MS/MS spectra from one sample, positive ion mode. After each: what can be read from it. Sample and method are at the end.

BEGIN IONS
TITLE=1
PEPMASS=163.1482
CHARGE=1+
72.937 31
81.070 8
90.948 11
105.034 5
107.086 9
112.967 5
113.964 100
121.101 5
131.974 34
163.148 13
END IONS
Ion formula C12H19+; adduct and structure open. This scan alone may not settle the call. Much of the strong signal is not assigned to this ion. RT 469 s.

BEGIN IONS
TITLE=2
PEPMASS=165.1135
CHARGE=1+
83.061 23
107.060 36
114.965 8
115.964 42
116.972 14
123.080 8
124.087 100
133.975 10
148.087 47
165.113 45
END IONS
Tentative composition C8H13N4+. (p = 0.88). RT 538 s.
Assigned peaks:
  m/z 165.113 precursor
  m/z 148.087 C8H10N3+ (loss of NH3)
  m/z 124.087 C6H10N3+ (loss of C2H3N)
  m/z 107.060 C6H7N2+ (loss of C2H6N2)
  m/z 83.061 C4H7N2+ (loss of C4H6N2)

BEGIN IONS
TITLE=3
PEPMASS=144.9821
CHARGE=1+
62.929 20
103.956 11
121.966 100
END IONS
Reads as inorganic or metal-containing ion. (p = 0.80). RT 491 s.

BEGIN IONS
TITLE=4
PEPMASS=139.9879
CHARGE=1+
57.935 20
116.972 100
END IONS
Reads as inorganic or metal-containing ion. This scan alone may not settle the call. (p = 0.78). RT 647 s.

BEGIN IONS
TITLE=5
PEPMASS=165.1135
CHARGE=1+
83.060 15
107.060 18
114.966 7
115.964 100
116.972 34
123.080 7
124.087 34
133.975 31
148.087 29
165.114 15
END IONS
Tentative composition C8H13N4+. Much of the strong signal is not assigned to this ion. RT 477 s.

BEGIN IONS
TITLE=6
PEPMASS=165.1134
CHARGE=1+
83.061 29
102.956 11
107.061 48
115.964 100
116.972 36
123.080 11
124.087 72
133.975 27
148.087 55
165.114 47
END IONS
Tentative composition C8H13N4+. (p = 0.88). RT 508 s.
Assigned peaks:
  m/z 165.114 precursor
  m/z 148.087 C8H10N3+ (loss of NH3)
  m/z 124.087 C6H10N3+ (loss of C2H3N)
  m/z 107.061 C6H7N2+ (loss of C2H6N2)
  m/z 83.061 C4H7N2+ (loss of C4H6N2)

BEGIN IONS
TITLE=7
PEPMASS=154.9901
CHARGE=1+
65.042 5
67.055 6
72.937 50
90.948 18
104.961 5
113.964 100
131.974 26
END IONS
Reads as inorganic or metal-containing ion. (p = 0.80). RT 538 s.

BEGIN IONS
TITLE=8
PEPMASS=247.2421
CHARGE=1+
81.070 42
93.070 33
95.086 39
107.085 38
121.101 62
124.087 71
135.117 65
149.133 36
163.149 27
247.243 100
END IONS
Ion formula C18H31+; adduct and structure open. (p = 1.00). RT 467 s.
Assigned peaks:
  m/z 247.243 precursor
  m/z 163.149 C12H19+ (loss of C6H12)
  m/z 149.133 C11H17+ (loss of C7H14)
  m/z 135.117 C10H15+ (loss of C8H16)
  m/z 121.101 C9H13+ (loss of C9H18)
  m/z 107.085 C8H11+ (loss of C10H20)
  m/z 95.086 C7H11+ (loss of C11H20)
  m/z 93.070 C7H9+ (loss of C11H22)
  m/z 81.070 C6H9+ (loss of C12H22)

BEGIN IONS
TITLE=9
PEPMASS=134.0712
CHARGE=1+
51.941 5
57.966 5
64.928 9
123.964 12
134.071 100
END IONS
Ion formula C7H8N3+; adduct and structure open. This scan alone may not settle the call. RT 527 s.

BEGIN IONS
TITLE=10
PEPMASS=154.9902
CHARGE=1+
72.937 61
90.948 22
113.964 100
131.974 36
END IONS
Reads as inorganic or metal-containing ion. (p = 0.80). RT 462 s.

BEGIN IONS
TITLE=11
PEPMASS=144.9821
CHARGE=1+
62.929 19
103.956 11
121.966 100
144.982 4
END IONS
Reads as inorganic or metal-containing ion. (p = 0.80). RT 613 s.

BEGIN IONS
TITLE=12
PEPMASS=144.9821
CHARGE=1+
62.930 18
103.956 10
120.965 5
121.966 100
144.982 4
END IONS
Reads as inorganic or metal-containing ion. (p = 0.80). RT 583 s.

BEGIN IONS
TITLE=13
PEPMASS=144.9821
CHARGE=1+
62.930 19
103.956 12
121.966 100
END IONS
Reads as inorganic or metal-containing ion. (p = 0.80). RT 704 s.

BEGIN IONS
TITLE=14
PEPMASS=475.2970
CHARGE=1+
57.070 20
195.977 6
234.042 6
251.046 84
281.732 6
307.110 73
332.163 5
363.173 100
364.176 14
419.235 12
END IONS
Tentatively bis(2,4-ditert-butylphenyl) hydrogen phosphate, CC(C)(C)c1ccc(OP(=O)(O)Oc2ccc(C(C)(C)C)cc2C(C)(C)C)c(C(C)(C)C)c1 (C28H43O4P, [M+H]+). Likely class: Organic phosphoric acids and derivatives. (p = 0.57). RT 466 s.
Structure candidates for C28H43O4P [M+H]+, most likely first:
  bis(2,4-ditert-butylphenyl) hydrogen phosphate, CC(C)(C)c1ccc(OP(=O)(O)Oc2ccc(C(C)(C)C)cc2C(C)(C)C)c(C(C)(C)C)c1, p=0.57
  not listed, p=0.43
Assigned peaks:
  m/z 419.235 C24H36O4P+ (loss of C4H8)
  m/z 363.173 C20H28O4P+ (loss of C8H16)
  m/z 307.110 C16H20O4P+ (loss of C12H24)
  m/z 251.046 C12H12O4P+
  m/z 57.070 C4H9+

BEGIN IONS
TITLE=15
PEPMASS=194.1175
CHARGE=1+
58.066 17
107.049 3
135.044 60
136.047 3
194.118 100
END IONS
Tentatively (4-carboxyphenyl)methyl-trimethylazanium, C[N+](C)(C)Cc1ccc(C(=O)O)cc1 (C11H16NO2, [M]+). (p = 0.58). RT 491 s.
Structure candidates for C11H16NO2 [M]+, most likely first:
  (4-carboxyphenyl)methyl-trimethylazanium, C[N+](C)(C)Cc1ccc(C(=O)O)cc1, p=0.58
  (3-carboxyphenyl)methyl-trimethylazanium, C[N+](C)(C)Cc1cccc(C(=O)O)c1, p=0.06
  not listed, p=0.36
Assigned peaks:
  m/z 194.118 precursor
  m/z 135.044 C8H7O2+ (loss of C3H9N)
  m/z 107.049 C7H7O+ (loss of C4H9NO)
  m/z 58.066 C3H8N+ (loss of C8H8O2)

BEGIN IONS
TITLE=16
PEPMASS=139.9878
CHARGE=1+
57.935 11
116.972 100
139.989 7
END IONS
Reads as inorganic or metal-containing ion. This scan alone may not settle the call. (p = 0.78). RT 677 s.

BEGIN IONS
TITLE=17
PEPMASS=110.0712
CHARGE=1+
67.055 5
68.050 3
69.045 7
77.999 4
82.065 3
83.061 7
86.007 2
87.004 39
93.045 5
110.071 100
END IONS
C5H8N3+; most likely C5H7N3 as [M+H]+. No structure assigned. RT 558 s.

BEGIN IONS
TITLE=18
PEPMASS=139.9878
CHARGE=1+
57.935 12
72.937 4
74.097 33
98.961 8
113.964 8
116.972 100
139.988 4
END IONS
Reads as inorganic or metal-containing ion. (p = 0.80). RT 526 s.

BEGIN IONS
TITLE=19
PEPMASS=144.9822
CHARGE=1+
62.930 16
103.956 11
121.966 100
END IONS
Reads as inorganic or metal-containing ion. (p = 0.80). RT 644 s.

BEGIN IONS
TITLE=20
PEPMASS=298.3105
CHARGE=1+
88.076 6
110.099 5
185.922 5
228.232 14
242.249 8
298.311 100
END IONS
[M+H]+ of C19H39NO; probably 3-methylbutan-1-amine tetradecanoyl chloride, CCCCCCCCCCCCCC(=O)NCCC(C)C or a near isomer. (p = 0.73). RT 486 s.
Structure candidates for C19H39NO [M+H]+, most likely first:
  N-butylpentadecanamide, CCCCCCCCCCCCCCC(=O)NCCCC, p=0.07
  amylamine-C14:0, CCCCCCCCCCCCCC(=O)NCCCCC, p=0.06
  3-methylbutan-1-amine tetradecanoyl chloride, CCCCCCCCCCCCCC(=O)NCCC(C)C, p=0.05
  not listed, p=0.82
Assigned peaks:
  m/z 298.311 precursor
  m/z 228.232 C14H30NO+ (loss of C5H10)
  m/z 88.076 C4H10NO+

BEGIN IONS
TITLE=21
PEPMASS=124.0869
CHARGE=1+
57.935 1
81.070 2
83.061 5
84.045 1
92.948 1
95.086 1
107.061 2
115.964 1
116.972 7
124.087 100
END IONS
Ion formula C6H10N3+; adduct and structure open. RT 505 s.

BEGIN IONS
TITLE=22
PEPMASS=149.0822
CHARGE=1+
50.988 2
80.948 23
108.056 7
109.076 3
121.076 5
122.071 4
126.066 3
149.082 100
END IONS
Ion formula C7H9N4+; adduct and structure open. RT 706 s.

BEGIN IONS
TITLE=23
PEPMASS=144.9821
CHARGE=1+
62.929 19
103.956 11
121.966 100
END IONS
Reads as inorganic or metal-containing ion. (p = 0.80). RT 552 s.

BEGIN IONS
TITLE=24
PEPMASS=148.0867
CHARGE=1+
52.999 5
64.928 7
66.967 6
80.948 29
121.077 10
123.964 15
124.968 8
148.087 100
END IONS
Tentative composition C8H10N3+. This scan alone may not settle the call. RT 545 s.

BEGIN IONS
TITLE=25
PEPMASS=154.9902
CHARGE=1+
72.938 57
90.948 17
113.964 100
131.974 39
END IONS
Reads as inorganic or metal-containing ion. (p = 0.80). RT 498 s.

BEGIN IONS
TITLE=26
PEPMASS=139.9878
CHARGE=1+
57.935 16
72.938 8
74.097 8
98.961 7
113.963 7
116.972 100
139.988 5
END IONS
Reads as inorganic or metal-containing ion. This scan alone may not settle the call. (p = 0.78). RT 557 s.

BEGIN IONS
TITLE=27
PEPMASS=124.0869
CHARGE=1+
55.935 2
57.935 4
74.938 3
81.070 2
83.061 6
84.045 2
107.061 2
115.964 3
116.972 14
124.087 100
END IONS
Ion formula C6H10N3+; adduct and structure open. RT 474 s.

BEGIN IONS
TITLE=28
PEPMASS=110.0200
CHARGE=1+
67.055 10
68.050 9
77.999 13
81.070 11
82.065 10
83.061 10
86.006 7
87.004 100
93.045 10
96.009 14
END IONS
Formula: undetermined. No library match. RT 562 s.

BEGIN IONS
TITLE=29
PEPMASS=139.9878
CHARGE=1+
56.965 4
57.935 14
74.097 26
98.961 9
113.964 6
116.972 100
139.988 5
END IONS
Reads as inorganic or metal-containing ion. (p = 0.80). RT 491 s.

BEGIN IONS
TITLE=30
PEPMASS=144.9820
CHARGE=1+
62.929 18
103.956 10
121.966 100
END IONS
Reads as inorganic or metal-containing ion. (p = 0.80). RT 522 s.

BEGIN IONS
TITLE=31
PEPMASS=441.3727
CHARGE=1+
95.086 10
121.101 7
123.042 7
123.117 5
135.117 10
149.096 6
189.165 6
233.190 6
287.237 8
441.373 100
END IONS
Tentative composition C30H49O2+. This scan alone may not settle the call. (p = 0.88). RT 516 s.
Structure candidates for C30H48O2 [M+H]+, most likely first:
  3beta-3-Hydroxy-18-lupen-21-one, CC(C)C1=C2C3CCC4C5(C)CCC(O)C(C)(C)C5CCC4(C)C3(C)CCC2(C)CC1=O, p=0.06
  CC(C)C1=C2C3CCC4C5(C)C(O)CCC(C)(C)C5CCC4(C)C3(C)CCC2(C)CC1=O, p=0.05
  not listed, p=0.89
Assigned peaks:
  m/z 441.373 precursor
  m/z 287.237 C20H31O+ (loss of C10H18O)
  m/z 233.190 C16H25O+
  m/z 189.165 C14H21+
  m/z 149.096 C10H13O+
  m/z 135.117 C10H15+
  m/z 123.117 C9H15+
  m/z 121.101 C9H13+
  m/z 95.086 C7H11+

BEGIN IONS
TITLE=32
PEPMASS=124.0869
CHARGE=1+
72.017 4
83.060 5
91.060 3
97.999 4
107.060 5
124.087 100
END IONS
Ion formula C6H10N3+; adduct and structure open. RT 595 s.

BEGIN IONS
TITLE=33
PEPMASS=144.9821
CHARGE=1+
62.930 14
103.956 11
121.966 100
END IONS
Reads as inorganic or metal-containing ion. (p = 0.80). RT 674 s.

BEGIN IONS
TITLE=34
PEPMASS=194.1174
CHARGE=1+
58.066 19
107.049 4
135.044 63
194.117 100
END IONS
Tentatively (4-carboxyphenyl)methyl-trimethylazanium, C[N+](C)(C)Cc1ccc(C(=O)O)cc1 (C11H16NO2, [M]+). (p = 0.58). RT 521 s.
Structure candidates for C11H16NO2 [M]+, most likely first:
  (4-carboxyphenyl)methyl-trimethylazanium, C[N+](C)(C)Cc1ccc(C(=O)O)cc1, p=0.58
  (3-carboxyphenyl)methyl-trimethylazanium, C[N+](C)(C)Cc1cccc(C(=O)O)c1, p=0.06
  not listed, p=0.36
Assigned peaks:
  m/z 194.117 precursor
  m/z 135.044 C8H7O2+ (loss of C3H9N)
  m/z 107.049 C7H7O+ (loss of C4H9NO)
  m/z 58.066 C3H8N+ (loss of C8H8O2)

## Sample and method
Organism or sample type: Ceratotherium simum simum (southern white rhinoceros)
Acquired on: Q Exactive
Sample: sex: male; extract: methanol-water (1:1); method: C18 reverse phase, positive ESI, Q Exactive; health: healthy; material: feces
Study: SD Zoo - Rhino fecal samples 2019
